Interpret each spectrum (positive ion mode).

{"title": "S1", "precMz": 637.3057, "mz": [337.023,393.086,469.116,525.180,581.241,637.304], "rel_int": [5,6,4,18,56,100], "annotation": ["C11H15O8P2+","C15H23O8P2+","C21H27O8P2+","C25H35O8P2+","C29H43O8P2+ (C4H8 lost)","C33H51O8P2+ (precursor)"]}
-> Ion formula probably C33H51O8P2+. Another ion of the same compound would help confirm this. (p = 0.76). Retention 2.6 min.

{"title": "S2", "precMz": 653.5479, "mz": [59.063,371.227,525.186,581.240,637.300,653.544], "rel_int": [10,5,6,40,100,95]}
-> Ion formula probably C38H73N2O6+. Another ion of the same compound would help confirm this. Much of the strong signal is not assigned to this ion. Retention 2.6 min.

{"title": "S3", "precMz": 654.3317, "mz": [337.024,393.087,469.118,525.181,581.242,637.304,654.330], "rel_int": [4,4,3,12,35,100,15], "annotation": ["","C15H23O8P2+","","C25H35O8P2+","C29H43O8P2+ (C4H11N lost)","C33H51O8P2+ (NH3 lost)","C33H54NO8P2+ (precursor)"]}
-> Tentatively CC(C)(C)c1ccc(OP2(=O)OCC3(CO2)COP(=O)(Oc2ccc(C(C)(C)C)cc2C(C)(C)C)OC3)c(C(C)(C)C)c1 (C33H50O8P2, [M+NH4]+). (p = 0.63). Retention 2.6 min.
Structure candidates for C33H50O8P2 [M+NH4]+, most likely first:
CC(C)(C)c1ccc(OP2(=O)OCC3(CO2)COP(=O)(Oc2ccc(C(C)(C)C)cc2C(C)(C)C)OC3)c(C(C)(C)C)c1 (63%)
other (37%)

{"title": "S4", "precMz": 654.3293, "mz": [393.083,525.178,581.238,637.304,654.331], "rel_int": [2,8,36,100,25], "annotation": ["","C25H35O8P2+","","C33H51O8P2+ (NH3 lost)","C33H54NO8P2+ (precursor)"]}
-> Tentatively CC(C)(C)c1ccc(OP2(=O)OCC3(CO2)COP(=O)(Oc2ccc(C(C)(C)C)cc2C(C)(C)C)OC3)c(C(C)(C)C)c1 (C33H50O8P2, [M+NH4]+). (p = 0.63). Retention 2.9 min.
Structure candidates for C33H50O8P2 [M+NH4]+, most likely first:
CC(C)(C)c1ccc(OP2(=O)OCC3(CO2)COP(=O)(Oc2ccc(C(C)(C)C)cc2C(C)(C)C)OC3)c(C(C)(C)C)c1 (63%)
other (37%)

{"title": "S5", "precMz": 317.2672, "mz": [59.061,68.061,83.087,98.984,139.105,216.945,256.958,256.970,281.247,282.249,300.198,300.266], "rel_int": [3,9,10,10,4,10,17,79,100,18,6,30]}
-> Tentatively 9,10-Dihydroxystearic acid, CCCCCCCCC(O)C(O)CCCCCCCC(=O)O or a related isomer (C18H36O4, [M+H]+). Retention 3.1 min.

{"title": "S6", "precMz": 790.5607, "mz": [124.996,177.095,184.073,591.376,659.330,730.548,772.549,772.623,790.554], "rel_int": [1,1,11,1,1,1,20,1,100], "annotation": ["","","C5H15NO4P+","","","","C42H79NO9P+ (H2O lost)","","C42H81NO10P+ (precursor)"]}
-> Ion formula probably C42H81NO10P+. Likely class: Glycerophospholipids. A better scan would help confirm this. (p = 0.78). Retention 3.4 min.

{"title": "S7", "precMz": 388.3426, "mz": [71.088,83.052,101.058,111.044,129.055,147.064,241.182,259.192,371.235,371.314,388.346], "rel_int": [2,3,9,11,39,12,11,21,7,100,9], "annotation": ["","","","C6H7O2+","C6H9O3+","C6H11O4+","","","","C22H43O4+ (NH3 lost)","C22H46NO4+ (precursor)"]}
-> [M+NH4]+ of C22H42O4, probably Di(2-ethylhexyl) adipate, CCCCC(CC)COC(=O)CCCCC(=O)OCC(CC)CCCC. Likely class: Fatty Acyls. (p = 0.85). Retention 3.4 min.
Structure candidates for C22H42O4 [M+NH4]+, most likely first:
Di(2-ethylhexyl) adipate, CCCCC(CC)COC(=O)CCCCC(=O)OCC(CC)CCCC (85%)
Dioctyl adipate, CCCCCCCCOC(=O)CCCCC(=O)OCCCCCCCC (7%)
other (8%)

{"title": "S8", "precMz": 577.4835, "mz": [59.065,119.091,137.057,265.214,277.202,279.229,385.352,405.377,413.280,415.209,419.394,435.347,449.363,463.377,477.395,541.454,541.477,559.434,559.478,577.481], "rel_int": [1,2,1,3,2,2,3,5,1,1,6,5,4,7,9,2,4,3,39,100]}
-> Ion formula probably C36H65O5+. A better scan would help confirm this. Retention 3.4 min.

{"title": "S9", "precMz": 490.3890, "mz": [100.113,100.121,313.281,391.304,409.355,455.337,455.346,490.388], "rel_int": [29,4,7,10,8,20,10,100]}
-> Ion formula probably C30H52NO4+. Retention 3.5 min.

{"title": "S10", "precMz": 576.4982, "mz": [88.114,109.100,121.099,149.026,150.030,205.089,206.089,243.207,279.157,279.173,279.231,280.167,291.246,305.263,389.328,435.344,449.376,523.462,531.265,541.452,541.472,558.458,559.387,559.470,576.494], "rel_int": [2,2,2,2,2,4,2,2,1,3,21,3,1,2,1,1,2,6,1,7,3,3,4,62,100], "annotation": ["","","","","","","","","","C20H23O+","C18H31O2+","","","","","","","","","","","","","C36H63O4+ (NH3 lost)","C36H66NO4+ (precursor)"]}
-> Likely formula C36H62O4 ([M+NH4]+, ion C36H66NO4+). (p = 0.72). Retention 3.8 min.
Structure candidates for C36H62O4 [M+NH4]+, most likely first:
CCCCCC1C=CC2C(C=CC(CCCCCCCC(=O)O)C2CCCCCCCC(=O)O)C1CCCCC (9%)
CCCCCC=CCC=CCC=CCC=CCCCC(=O)OCCCCCCCCCCCCCCCC(=O)O (3%)
other (88%)

{"title": "S11", "precMz": 774.5635, "mz": [184.072,414.267,756.549,757.553,774.567], "rel_int": [17,2,100,2,92], "annotation": ["C5H15NO4P+","","C42H79NO8P+ (H2O lost)","","C42H81NO9P+ (precursor)"]}
-> Likely formula C42H80NO9P ([M+H]+, ion C42H81NO9P+). (p = 0.78). Retention 4.1 min.

{"title": "S12", "precMz": 822.5622, "mz": [184.073,639.500,763.484,787.507,804.552,822.560], "rel_int": [12,3,3,2,61,100], "annotation": ["C5H15NO4P+","","","","C46H79NO8P+ (H2O lost)","C46H81NO9P+ (precursor)"]}
-> Probably PC 38:6;O, C46H80NO9P, as [M+H]+. (p = 0.83). Retention 4.6 min.

{"title": "S13", "precMz": 419.3129, "mz": [57.073,71.087,85.103,121.030,127.149,149.023,167.033,275.165,293.161,293.176,419.315], "rel_int": [6,14,10,2,15,49,4,16,1,5,100], "annotation": ["","","","","C9H19+","C8H5O3+","C8H7O4+","C17H23O3+","","C17H25O4+","C26H43O4+ (precursor)"]}
-> Tentatively Diisononyl phthalate, CC(C)CCCCCCOC(=O)c1ccccc1C(=O)OCCCCCCC(C)C or a related isomer (C26H42O4, [M+H]+). (p = 0.65). Retention 4.7 min.
Structure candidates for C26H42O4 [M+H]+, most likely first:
Diisononyl phthalate, CC(C)CCCCCCOC(=O)c1ccccc1C(=O)OCCCCCCC(C)C (65%)
Bis(3,5,5-trimethylhexyl) phthalate, CC(CCOC(=O)c1ccccc1C(=O)OCCC(C)CC(C)(C)C)CC(C)(C)C (8%)
other (27%)

{"title": "S14", "precMz": 798.5623, "mz": [184.073,780.552,798.564], "rel_int": [21,97,100], "annotation": ["C5H15NO4P+","C44H79NO8P+ (H2O lost)","C44H81NO9P+ (precursor)"]}
-> A weak lead: PC 36:4;O, C44H80NO9P, [M+H]+. (p = 0.59). Retention 4.7 min.

{"title": "S15", "precMz": 638.3374, "mz": [215.142,223.051,271.205,279.114,335.177,397.059,453.121,509.183,565.246,621.307,638.334], "rel_int": [3,6,7,8,11,3,12,34,38,100,16], "annotation": ["","C11H12O3P+","C19H27O+","C15H20O3P+","","","C21H27O7P2+","C25H35O7P2+","C29H43O7P2+ (C4H11N lost)","C33H51O7P2+ (NH3 lost)","C33H54NO7P2+ (precursor)"]}
-> Ion formula probably C33H54NO7P2+. (p = 0.59). Retention 4.8 min.
Structure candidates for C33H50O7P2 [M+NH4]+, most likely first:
CC(C)(C)c1ccc(OP2OCC3(CO2)COP(=O)(Oc2ccc(C(C)(C)C)cc2C(C)(C)C)OC3)c(C(C)(C)C)c1 (39%)
other (61%)

{"title": "S16", "precMz": 638.3364, "mz": [223.051,279.114,335.178,453.121,509.184,565.248,621.310,638.336], "rel_int": [2,2,4,6,19,19,100,22], "annotation": ["","","","C21H27O7P2+","C25H35O7P2+","C29H43O7P2+ (C4H11N lost)","C33H51O7P2+ (NH3 lost)","C33H54NO7P2+ (precursor)"]}
-> Ion formula probably C33H54NO7P2+. (p = 0.59). Retention 5.0 min.
Structure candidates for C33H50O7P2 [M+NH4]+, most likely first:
CC(C)(C)c1ccc(OP2OCC3(CO2)COP(=O)(Oc2ccc(C(C)(C)C)cc2C(C)(C)C)OC3)c(C(C)(C)C)c1 (39%)
other (61%)

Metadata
Method: positive mode QTOF
Run type: pooled QC
Study: Metabolomics Workbench ST000680 - GNPS - Functional genomics study on Non Alcoholic fatty liver disease (NAFLD) - part III
Tags: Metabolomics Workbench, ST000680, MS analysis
